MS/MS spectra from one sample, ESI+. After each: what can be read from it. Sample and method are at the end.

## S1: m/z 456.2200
137.0589 17 [C8H9O2+]
161.0958 17 [C11H13O+]
163.0746 17 [C10H11O2+]
227.1055 19 [C15H15O2+]
231.1003 24 [C14H15O3+]
241.1214 18 [C16H17O2+]
269.1161 19
271.0943 17
273.1108 17
297.1094 18
297.1462 21 [C19H21O3+]
301.1046 21
301.1412 20
315.1211 32
329.0989 17
329.1368 30 [C19H21O5+]
333.1317 18
339.1578 23 [C21H23O4+]
343.1151 27 [C19H19O6+]
347.1478 26 [C19H23O6+]
357.1312 26 [C20H21O6+ (C2H13NO3 lost)]
357.1694 19 [C21H25O5+ (CH9NO4 lost)]
361.1262 27 [C19H21O7+ (C3H13NO2 lost)]
375.1409 47 [C20H23O7+ (C2H11NO2 lost)]
375.1807 21
379.1378 17 [C19H23O8+ (C3H11NO lost)]
385.1255 17
385.1642 22 [C22H25O6+ (H9NO3 lost)]
389.1206 31
393.1528 39 [C20H25O8+ (C2H9NO lost)]
403.1295 59
403.1749 34 [C22H27O7+ (2 H2O + NH3 lost)]
407.1322 20
421.1425 100
421.1880 31
439.1535 32
Result: Ion C22H34NO9+, likely [M+NH4]+ of C22H30O9; structure open. Confidence 0.77. Elutes at 5.2 min.

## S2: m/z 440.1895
159.0799 20 [C11H11O+]
173.0955 20 [C12H13O+]
175.0746 23 [C11H11O2+]
215.1066 19 [C14H15O2+]
227.1055 21 [C15H15O2+]
253.1217 28
257.1161 19 [C16H17O3+]
271.1308 21 [C17H19O3+]
281.1161 19 [C18H17O3+]
283.1299 18
285.1103 26
295.1309 22 [C19H19O3+]
299.1260 32 [C18H19O4+]
299.1616 19
313.1049 21 [C18H17O5+]
313.1414 36 [C19H21O4+]
317.1366 21 [C18H21O5+]
323.1271 20 [C20H19O4+]
327.1230 36
331.1141 18
331.1525 29 [C19H23O5+]
341.1360 32 [C20H21O5+ (CH9NO4 lost)]
341.1742 19
345.1324 33 [C19H21O6+ (C2H9NO3 lost)]
359.1469 66 [C20H23O6+ (CH7NO3 lost)]
359.1858 24
369.1675 20
373.1273 20 [C20H21O7+ (CH9NO2 lost)]
377.1193 22
377.1579 42 [C20H25O7+ (CH5NO2 lost)]
387.1391 66
387.1879 36 [C18H29NO8+•]
405.1500 100
405.1919 44
423.1666 69
440.1957 28
Result: Ion formula C21H30NO9+; adduct and structure open. Confidence 1.00. Elutes at 5.2 min.

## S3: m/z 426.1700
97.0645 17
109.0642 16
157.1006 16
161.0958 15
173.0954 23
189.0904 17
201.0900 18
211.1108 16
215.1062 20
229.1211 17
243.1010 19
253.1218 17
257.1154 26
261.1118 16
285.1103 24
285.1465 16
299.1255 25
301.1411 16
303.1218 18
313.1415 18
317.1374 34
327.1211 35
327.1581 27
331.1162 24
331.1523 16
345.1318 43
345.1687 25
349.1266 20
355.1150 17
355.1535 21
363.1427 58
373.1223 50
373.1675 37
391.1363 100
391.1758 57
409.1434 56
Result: Neutral losses: NH3 to 409.1434. By mass alone: 157.1006 C12H13+, 109.0642 C7H9O+, 97.0645 C6H9O+. Elutes at 4.9 min.

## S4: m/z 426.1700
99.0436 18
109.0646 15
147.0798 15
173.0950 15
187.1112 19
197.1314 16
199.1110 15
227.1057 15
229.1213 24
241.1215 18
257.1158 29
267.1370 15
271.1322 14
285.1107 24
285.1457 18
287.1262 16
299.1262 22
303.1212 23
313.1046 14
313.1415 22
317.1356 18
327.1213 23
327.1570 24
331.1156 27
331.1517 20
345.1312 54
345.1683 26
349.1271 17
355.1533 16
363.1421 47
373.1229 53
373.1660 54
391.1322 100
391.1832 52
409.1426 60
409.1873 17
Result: Neutral losses: NH3 to 409.1426, H2O + NH3 to 391.1322. By mass alone: 109.0646 C7H9O+, 99.0436 C5H7O2+. Elutes at 5.1 min.

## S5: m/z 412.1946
177.0900 18 [C11H13O2+]
199.1106 20 [C14H15O+]
213.1266 17 [C15H17O+]
215.1061 16 [C14H15O2+]
229.1217 20 [C15H17O2+]
243.1377 18 [C16H19O2+]
245.1167 20 [C15H17O3+]
257.1162 22
261.1109 19 [C15H17O4+]
271.0955 24
271.1309 24 [C17H19O3+]
273.1111 22
275.1259 19 [C16H19O4+]
281.1149 17
285.1102 27 [C17H17O4+]
285.1464 21 [C18H21O3+]
289.1414 24 [C17H21O4+]
299.1261 29 [C18H19O4+]
303.1212 23 [C17H19O5+]
313.1056 19 [C18H17O5+ (C2H13NO3 lost)]
313.1417 40 [C19H21O4+ (CH9NO4 lost)]
317.0998 20 [C17H17O6+ (C3H13NO2 lost)]
317.1373 35 [C18H21O5+ (C2H9NO3 lost)]
331.1151 28 [C18H19O6+ (C2H11NO2 lost)]
331.1524 65 [C19H23O5+ (CH7NO3 lost)]
335.1489 21 [C18H23O6+ (C2H7NO2 lost)]
341.1370 23 [C20H21O5+ (H9NO3 lost)]
349.1261 36 [C18H21O7+ (C2H9NO lost)]
349.1633 47 [C19H25O6+ (CH5NO2 lost)]
359.1111 27
359.1472 65 [C20H23O6+ (2 H2O + NH3 lost)]
377.1147 60
377.1606 100
395.1302 42
395.1749 55
412.1982 23 [precursor]
Result: Ion C20H30NO8+, likely [M+NH4]+ of C20H26O8; structure open. Confidence 0.94. Elutes at 5.1 min.

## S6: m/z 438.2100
157.1009 25 [C12H13+]
187.1109 20 [C13H15O+]
201.0898 20 [C13H13O2+]
203.1038 16
225.1267 19 [C16H17O+]
241.1220 13 [C16H17O2+]
269.1528 24 [C18H21O2+]
283.1324 23
287.1256 19 [C17H19O4+]
297.1111 22
297.1465 21 [C19H21O3+]
311.1257 34 [C19H19O4+]
311.1635 22 [C20H23O3+]
313.1420 28 [C19H21O4+]
315.1194 29
315.1575 21 [C19H23O4+]
325.1046 20 [C19H17O5+]
325.1425 23 [C20H21O4+]
329.1358 33 [C19H21O5+]
339.1202 33 [C20H19O5+ (C2H13NO3 lost)]
339.1583 44 [C21H23O4+ (CH9NO4 lost)]
343.1155 30 [C19H19O6+ (C3H13NO2 lost)]
343.1526 24 [C20H23O5+ (C2H9NO3 lost)]
347.1467 20 [C19H23O6+ (C3H9NO2 lost)]
357.1315 46 [C20H21O6+ (C2H11NO2 lost)]
357.1637 38
361.1245 20
367.1537 33 [C22H23O5+ (H9NO3 lost)]
375.1404 55
375.1796 26 [C21H27O6+ (CH5NO2 lost)]
385.1196 52
385.1690 56
403.1306 100
403.1836 77
421.1433 66
421.1943 15
Result: Ion C22H32NO8+, likely [M+NH4]+ of C22H28O8; structure open. Confidence 0.87. Elutes at 5.1 min.

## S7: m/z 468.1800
95.0851 23 [C7H11+]
173.0948 22 [C12H13O+]
175.0748 27 [C11H11O2+]
189.0904 26 [C12H13O2+]
203.0687 20 [C12H11O3+]
205.0850 21 [C12H13O3+]
239.1059 21 [C16H15O2+]
241.1218 23 [C16H17O2+]
257.1163 28 [C16H17O3+]
267.1364 20 [C18H19O2+]
271.1313 20 [C17H19O3+]
297.1473 21 [C19H21O3+]
309.1106 22 [C19H17O4+]
313.1425 23 [C19H21O4+]
327.1211 30 [C19H19O5+]
343.1523 21
345.1320 22 [C19H21O6+]
355.1149 22
355.1526 25
359.1478 25
369.1281 36
369.1681 32
373.1255 37
387.1407 58
387.1807 25
391.1362 21
397.1233 20
397.1632 22
405.1511 48 [C19H26NaO8+ (CH5NO2 lost)]
405.1957 20
415.1267 38
415.1797 47
433.1402 100
433.1886 56
451.1546 50 [C20H28NaO10+ (NH3 lost)]
468.1801 45 [precursor]
Result: Ion formula probably C20H31NNaO10+. This ion alone may not settle the call. Confidence 0.64. Elutes at 5.1 min.

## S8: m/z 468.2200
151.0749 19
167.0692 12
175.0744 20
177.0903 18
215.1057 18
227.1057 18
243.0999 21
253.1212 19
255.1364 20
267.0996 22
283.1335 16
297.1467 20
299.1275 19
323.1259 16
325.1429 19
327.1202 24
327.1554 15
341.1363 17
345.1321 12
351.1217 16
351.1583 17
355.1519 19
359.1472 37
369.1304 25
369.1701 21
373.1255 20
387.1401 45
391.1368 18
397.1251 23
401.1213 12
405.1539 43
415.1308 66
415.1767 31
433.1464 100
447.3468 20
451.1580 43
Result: Ion formula probably C23H34NO9+. A better scan would help confirm this. Elutes at 4.9 min.

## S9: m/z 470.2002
99.0436 18 [C5H7O2+]
109.0643 17 [C7H9O+]
123.0800 17 [C8H11O+]
135.0799 16 [C9H11O+]
159.0795 18 [C11H11O+]
177.0907 18 [C11H13O2+]
187.0744 17 [C12H11O2+]
201.0902 20 [C13H13O2+]
205.0850 19 [C12H13O3+]
211.1109 16 [C15H15O+]
213.0904 16 [C14H13O2+]
229.0857 18 [C14H13O3+]
241.1217 23 [C16H17O2+]
255.1361 17 [C17H19O2+]
283.1322 16
287.1260 21 [C17H19O4+]
301.1402 16
311.1257 20 [C19H19O4+]
315.1190 17
327.1587 17 [C20H23O4+]
329.1372 25 [C19H21O5+]
343.1171 17 [C19H19O6+]
343.1527 26 [C20H23O5+]
347.1471 17 [C19H23O6+]
353.1368 18 [C21H21O5+]
357.1313 19 [C20H21O6+]
361.1260 22 [C19H21O7+]
361.1640 19 [C20H25O6+]
371.1497 29
375.1425 25 [C20H23O7+ (C2H9NO3 lost)]
389.1588 48 [C21H25O7+ (CH7NO3 lost)]
399.1420 20 [C22H23O7+ (H9NO3 lost)]
407.1740 41
417.1494 53
435.1678 100
453.1768 24
Result: Ion C22H32NO10+, likely [M+NH4]+ of C22H28O10; structure open. Confidence 0.90. Elutes at 5.1 min.

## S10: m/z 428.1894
95.0852 19 [C7H11+]
99.0439 19 [C5H7O2+]
117.0543 24 [C5H9O3+]
123.0798 19 [C8H11O+]
161.0954 21 [C11H13O+]
187.1108 22 [C13H15O+]
201.0902 24 [C13H13O2+]
203.1059 19 [C13H15O2+]
215.1062 23 [C14H15O2+]
227.1057 20 [C15H15O2+]
231.1003 20 [C14H15O3+]
241.1205 26
245.1163 25 [C15H17O3+]
269.1162 26 [C17H17O3+]
283.1324 20 [C18H19O3+]
287.1265 28 [C17H19O4+]
301.1411 43 [C18H21O4+]
305.1360 28 [C17H21O5+]
315.1211 31 [C18H19O5+]
319.1150 23
319.1535 23 [C18H23O5+]
329.1360 26 [C19H21O5+ (CH9NO4 lost)]
333.1311 40 [C18H21O6+ (C2H9NO3 lost)]
347.1107 28 [C18H19O7+ (C2H11NO2 lost)]
347.1477 72 [C19H23O6+ (CH7NO3 lost)]
357.1307 26 [C20H21O6+ (H9NO3 lost)]
361.1272 24 [C19H21O7+ (CH9NO2 lost)]
365.1200 29
365.1595 45 [C19H25O7+ (CH5NO2 lost)]
375.1036 27
375.1412 54 [C20H23O7+ (2 H2O + NH3 lost)]
375.1844 32
379.1370 26 [C19H23O8+ (CH7NO lost)]
393.1138 38
393.1550 100
411.1656 43
Result: Ion C20H30NO9+, likely [M+NH4]+ of C20H26O9; structure open. Confidence 0.94. Elutes at 5.1 min.

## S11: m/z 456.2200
83.0492 22 [C5H7O+]
95.0488 22 [C6H7O+]
151.0747 23 [C9H11O2+]
163.0747 27 [C10H11O2+]
231.1007 25 [C14H15O3+]
241.1214 30 [C16H17O2+]
253.1219 23
255.1006 27
269.1154 29
271.1317 26
273.1103 29
283.1309 24
287.1264 28
301.1419 22
315.1203 41
315.1572 30 [C19H23O4+]
329.1367 49 [C19H21O5+]
333.1318 30
343.1159 42 [C19H19O6+]
347.1478 32 [C19H23O6+]
357.1320 36 [C20H21O6+ (C2H13NO3 lost)]
357.1674 36 [C21H25O5+ (CH9NO4 lost)]
359.1469 23 [C20H23O6+ (C2H11NO3 lost)]
361.1273 40 [C19H21O7+ (C3H13NO2 lost)]
375.1424 72 [C20H23O7+ (C2H11NO2 lost)]
375.1801 27 [C21H27O6+ (CH7NO3 lost)]
379.1381 24 [C19H23O8+ (C3H11NO lost)]
385.1248 22
385.1639 23 [C22H25O6+ (H9NO3 lost)]
389.1208 33
393.1517 55 [C20H25O8+ (C2H9NO lost)]
403.1288 57
403.1822 62 [C18H29NO9+•]
421.1429 100
421.1878 48
439.1585 61
Result: Ion formula probably C22H34NO9+. Confidence 0.80. Elutes at 5.0 min.

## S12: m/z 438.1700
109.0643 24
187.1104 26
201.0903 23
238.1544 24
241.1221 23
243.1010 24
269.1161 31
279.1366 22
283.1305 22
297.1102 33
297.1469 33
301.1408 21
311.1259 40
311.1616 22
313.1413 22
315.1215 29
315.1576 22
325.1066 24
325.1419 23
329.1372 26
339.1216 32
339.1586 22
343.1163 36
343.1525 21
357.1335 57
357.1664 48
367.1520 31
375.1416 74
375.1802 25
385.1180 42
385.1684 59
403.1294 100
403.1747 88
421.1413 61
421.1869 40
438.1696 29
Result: By mass alone: 109.0643 C7H9O+. Elutes at 5.0 min.

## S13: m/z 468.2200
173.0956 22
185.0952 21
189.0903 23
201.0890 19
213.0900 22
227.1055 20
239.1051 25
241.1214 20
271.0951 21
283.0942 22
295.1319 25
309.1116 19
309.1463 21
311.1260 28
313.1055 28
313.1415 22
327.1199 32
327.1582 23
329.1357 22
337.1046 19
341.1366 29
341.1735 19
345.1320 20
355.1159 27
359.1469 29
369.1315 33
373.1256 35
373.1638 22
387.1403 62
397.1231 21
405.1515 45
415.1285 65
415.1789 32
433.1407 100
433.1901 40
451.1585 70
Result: Ion formula probably C23H34NO9+. Elutes at 5.0 min.

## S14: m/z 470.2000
121.0645 26 [C8H9O+]
135.0797 25 [C9H11O+]
151.0746 22 [C9H11O2+]
163.0741 21 [C10H11O2+]
173.0955 25 [C12H13O+]
205.0853 25 [C12H13O3+]
215.1071 22
227.1060 25 [C15H15O2+]
229.0845 24 [C14H13O3+]
255.1006 25 [C16H15O3+]
273.1107 25 [C16H17O4+]
283.1305 22
285.1101 27
287.1266 24 [C17H19O4+]
301.1055 22
301.1426 22 [C18H21O4+]
311.1253 24 [C19H19O4+]
315.1205 24
325.1426 22 [C20H21O4+]
329.1373 35 [C19H21O5+]
347.1469 22 [C19H23O6+]
353.1379 22 [C21H21O5+]
361.1620 24 [C20H25O6+]
371.1475 36 [C21H23O6+ (CH9NO4 lost)]
375.1431 39 [C20H23O7+ (C2H9NO3 lost)]
389.1577 59 [C21H25O7+ (CH7NO3 lost)]
393.1548 29
399.1416 27 [C22H23O7+ (H9NO3 lost)]
403.1383 23 [C21H23O8+ (CH9NO2 lost)]
407.1294 28
407.1690 38 [C21H27O8+ (CH5NO2 lost)]
417.1465 68
417.1934 39
435.1657 100
453.1299 27
453.1771 36
Result: Ion C22H32NO10+, likely [M+NH4]+ of C22H28O10; structure open. Confidence 0.92. Elutes at 5.2 min.

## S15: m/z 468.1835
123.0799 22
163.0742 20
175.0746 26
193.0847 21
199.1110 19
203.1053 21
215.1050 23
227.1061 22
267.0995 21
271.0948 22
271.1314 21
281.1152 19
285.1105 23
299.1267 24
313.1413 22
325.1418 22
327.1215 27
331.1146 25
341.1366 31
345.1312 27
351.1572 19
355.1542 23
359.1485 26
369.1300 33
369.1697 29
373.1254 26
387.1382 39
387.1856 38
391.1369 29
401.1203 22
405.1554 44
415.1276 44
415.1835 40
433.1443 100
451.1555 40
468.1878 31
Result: Likely metal adduct ion. Confidence 0.52. Elutes at 4.9 min.

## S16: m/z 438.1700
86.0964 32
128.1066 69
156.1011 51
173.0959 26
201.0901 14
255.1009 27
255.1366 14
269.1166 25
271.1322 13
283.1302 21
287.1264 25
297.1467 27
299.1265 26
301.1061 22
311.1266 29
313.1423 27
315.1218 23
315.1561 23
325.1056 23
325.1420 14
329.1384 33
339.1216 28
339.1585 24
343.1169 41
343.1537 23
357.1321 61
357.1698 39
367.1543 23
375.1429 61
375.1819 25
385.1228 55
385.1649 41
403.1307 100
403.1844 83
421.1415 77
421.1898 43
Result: Ion formula probably C19H29NNaO9+. This ion alone may not settle the call. Elutes at 4.9 min.

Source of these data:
Source given for the study: environmental samples
Instrument: Q Exactive
Setting: Amazon rain-forest soil
Method: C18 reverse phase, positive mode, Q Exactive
Material: soil dissolved organic matter
Extract: solid phase extraction (PPL), methanol
Dataset: Soil DOM
Keywords: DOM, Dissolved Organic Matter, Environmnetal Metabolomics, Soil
